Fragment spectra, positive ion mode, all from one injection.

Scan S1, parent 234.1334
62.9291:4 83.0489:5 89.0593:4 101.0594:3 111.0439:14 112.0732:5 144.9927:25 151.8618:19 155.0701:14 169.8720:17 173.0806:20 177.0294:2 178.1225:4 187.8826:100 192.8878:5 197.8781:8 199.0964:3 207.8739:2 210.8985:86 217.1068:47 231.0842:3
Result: Ion formula C10H20NO5+; adduct and structure open. Some main peaks are unassigned, so the spectrum may be mixed. The spectrum may be mixed. Elutes at 2.8 min. Energy setting: 40.

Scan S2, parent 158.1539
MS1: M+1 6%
57.0700:5[C4H9+] 58.0652:14[C3H8N+] 70.0649:2[C4H8N+ (loss of C5H12O)] 72.0807:17[C4H10N+ (loss of C5H10O)] 75.9353:2 81.0696:2[C6H9+ (loss of C3H11NO)] 85.0647:2[C5H9O+ (loss of C4H11N)] 86.0600:1 86.0962:1 87.0552:2 93.9455:1 95.0853:1 98.0963:2[C6H12N+ (loss of C3H8O)] 102.0912:13[C5H12NO+ (loss of C4H8)] 106.9125:1 112.0752:3 113.1075:1 114.0912:39[C6H12NO+ (loss of C3H8)] 116.9617:3 123.1166:5[C9H15+ (loss of H2O + NH3)] 134.9724:2 158.1537:100[C9H20NO+ precursor]
Result: Likely formula C9H19NO ([M+H]+, ion C9H20NO+). Estimated probability 0.88. Elutes at 2.8 min. Energy setting: 40.

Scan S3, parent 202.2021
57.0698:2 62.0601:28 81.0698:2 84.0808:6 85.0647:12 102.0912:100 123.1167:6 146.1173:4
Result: No formula scored well. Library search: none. The spectrum may be mixed. Elutes at 2.8 min. Energy setting: 40.

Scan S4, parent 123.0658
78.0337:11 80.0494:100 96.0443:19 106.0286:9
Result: Ion formula probably C5H7N4+. The spectrum may be mixed. Elutes at 2.8 min. Energy setting: 40.

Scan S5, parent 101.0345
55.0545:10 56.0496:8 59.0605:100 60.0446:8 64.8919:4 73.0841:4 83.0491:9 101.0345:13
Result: No formula scored well. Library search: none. The spectrum may be mixed. Elutes at 2.8 min. Energy setting: 40.

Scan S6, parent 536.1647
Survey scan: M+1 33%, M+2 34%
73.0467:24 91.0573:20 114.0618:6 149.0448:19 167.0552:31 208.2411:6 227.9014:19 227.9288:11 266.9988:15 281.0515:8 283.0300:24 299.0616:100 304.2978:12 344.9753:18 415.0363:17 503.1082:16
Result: Reads as siloxane background ion. Estimated probability 0.95. Elutes at 2.8 min. Energy setting: 40.

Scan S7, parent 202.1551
57.0701:3 62.0601:27[C2H8NO+] 81.0697:3 84.0806:5[C5H10N+] 85.0646:10[C5H9O+] 102.0912:100[C5H12NO+] 123.1168:5 146.1171:3
Result: Ion formula probably C9H20N3O2+. Estimated probability 0.53. The spectrum may be mixed. Elutes at 2.9 min. Energy setting: 40.

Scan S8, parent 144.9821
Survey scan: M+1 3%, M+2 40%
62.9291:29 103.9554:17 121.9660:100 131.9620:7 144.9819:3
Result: Reads as inorganic or metal-containing ion. Estimated probability 0.80. Elutes at 2.9 min. Energy setting: 40.

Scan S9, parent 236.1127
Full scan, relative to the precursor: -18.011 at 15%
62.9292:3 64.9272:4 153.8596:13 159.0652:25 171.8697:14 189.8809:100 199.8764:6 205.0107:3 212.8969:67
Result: Ion formula C9H18NO6+; adduct and structure open. Some main peaks are unassigned, so the spectrum may be mixed. Elutes at 2.9 min. Energy setting: 40.

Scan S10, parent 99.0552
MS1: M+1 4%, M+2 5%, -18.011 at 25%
56.0496:28[C3H6N+ (loss of HNCO)] 57.0449:10[C2H5N2+ (loss of C2H2O)] 72.0443:10[C3H6NO+ (loss of HCN)] 82.0649:17 99.0551:100[C4H7N2O+ precursor]
Result: Ion formula probably C4H7N2O+. Estimated probability 0.68. Elutes at 2.9 min. Energy setting: 40.

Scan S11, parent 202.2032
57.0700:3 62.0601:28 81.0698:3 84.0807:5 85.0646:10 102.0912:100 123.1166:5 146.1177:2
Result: No formula scored well. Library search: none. The spectrum may be mixed. Elutes at 2.9 min. Energy setting: 40.

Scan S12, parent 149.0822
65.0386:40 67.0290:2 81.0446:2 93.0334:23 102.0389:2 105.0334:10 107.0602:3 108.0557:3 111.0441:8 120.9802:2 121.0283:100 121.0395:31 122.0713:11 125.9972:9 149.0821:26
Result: Ion formula probably C7H9N4+. Possibly formed in the source. The spectrum may be mixed. Elutes at 2.9 min. Energy setting: 40.

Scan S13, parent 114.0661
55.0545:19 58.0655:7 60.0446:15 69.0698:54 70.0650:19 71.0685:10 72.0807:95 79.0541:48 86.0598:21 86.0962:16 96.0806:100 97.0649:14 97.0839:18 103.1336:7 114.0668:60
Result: Ion formula probably C4H8N3O+. The spectrum may be mixed. Elutes at 2.9 min. Energy setting: 40.

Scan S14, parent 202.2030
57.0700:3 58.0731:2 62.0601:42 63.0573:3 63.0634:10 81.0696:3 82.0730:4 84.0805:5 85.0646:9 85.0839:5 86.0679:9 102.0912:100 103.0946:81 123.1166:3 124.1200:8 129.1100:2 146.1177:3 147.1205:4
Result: No formula scored well. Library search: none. The spectrum may be mixed. Elutes at 2.9 min. Energy setting: 40.

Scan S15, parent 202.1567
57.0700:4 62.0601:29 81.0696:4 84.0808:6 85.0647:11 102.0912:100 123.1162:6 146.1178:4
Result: Fragments with one fitting formula: 123.1162 C9H15+, 102.0912 C5H12NO+, 85.0647 C5H9O+, 84.0808 C5H10N+, 62.0601 C2H8NO+. No formula scored well. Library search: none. The spectrum may be mixed. Elutes at 3.0 min. Energy setting: 40.

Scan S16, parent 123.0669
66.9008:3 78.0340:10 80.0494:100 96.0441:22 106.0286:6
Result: Ion formula probably C5H7N4+. The spectrum may be mixed. Elutes at 3.0 min. Energy setting: 40.

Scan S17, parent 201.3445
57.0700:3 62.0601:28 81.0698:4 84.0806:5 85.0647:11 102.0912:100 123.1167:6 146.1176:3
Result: No formula scored well. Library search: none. Elutes at 3.0 min. Energy setting: 40.

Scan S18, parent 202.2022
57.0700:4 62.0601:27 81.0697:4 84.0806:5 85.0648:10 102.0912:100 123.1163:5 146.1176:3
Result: No formula scored well. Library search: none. The spectrum may be mixed. Elutes at 3.0 min. Energy setting: 40.

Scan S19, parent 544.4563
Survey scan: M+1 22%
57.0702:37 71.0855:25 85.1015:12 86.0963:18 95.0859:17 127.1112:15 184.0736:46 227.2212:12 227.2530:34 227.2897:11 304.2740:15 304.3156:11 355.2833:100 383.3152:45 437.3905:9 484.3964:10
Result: Fragments with one fitting formula: 127.1112 C8H15O+, 95.0859 C7H11+, 86.0963 C5H12N+, 85.1015 C6H13+, 71.0855 C5H11+, 57.0702 C4H9+. No formula scored well. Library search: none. Elutes at 3.0 min. Energy setting: 40.

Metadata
Instrument: Thermo Q Exactive HF-X Orbitrap
Method: data-dependent MS/MS, positive mode
Run type: pooled QC
This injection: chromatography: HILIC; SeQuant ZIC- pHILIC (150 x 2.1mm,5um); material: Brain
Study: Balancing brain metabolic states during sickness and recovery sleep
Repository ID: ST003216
